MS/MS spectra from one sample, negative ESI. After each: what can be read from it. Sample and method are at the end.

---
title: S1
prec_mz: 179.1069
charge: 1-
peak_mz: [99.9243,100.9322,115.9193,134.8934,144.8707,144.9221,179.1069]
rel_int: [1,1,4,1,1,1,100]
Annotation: Reads as inorganic or metal-containing ion. Estimated probability 0.80. It comes off at 71 s. Energy setting: 21.5.

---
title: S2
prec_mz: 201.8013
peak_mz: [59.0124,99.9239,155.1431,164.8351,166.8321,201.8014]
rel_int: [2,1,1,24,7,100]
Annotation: Reads as inorganic or metal-containing ion. Estimated probability 0.80. It comes off at 71 s. Energy setting: 21.5.

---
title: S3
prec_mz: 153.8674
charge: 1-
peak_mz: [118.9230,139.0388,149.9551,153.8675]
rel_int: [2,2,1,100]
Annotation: Reads as inorganic or metal-containing ion. This scan alone may not settle the call. Estimated probability 0.78. It comes off at 71 s. Energy setting: 21.5.

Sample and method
Species: Solanum lycopersicum
Acquired on: Thermo Q Exactive Plus Orbitrap
Study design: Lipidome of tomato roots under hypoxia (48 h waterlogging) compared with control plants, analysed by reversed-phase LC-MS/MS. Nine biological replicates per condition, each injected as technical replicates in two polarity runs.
Material: roots
Strain: Moneymaker
Extract: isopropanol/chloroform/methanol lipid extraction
Treatment: control (no waterlogging)
Method: C30 reversed phase, negative mode
Title: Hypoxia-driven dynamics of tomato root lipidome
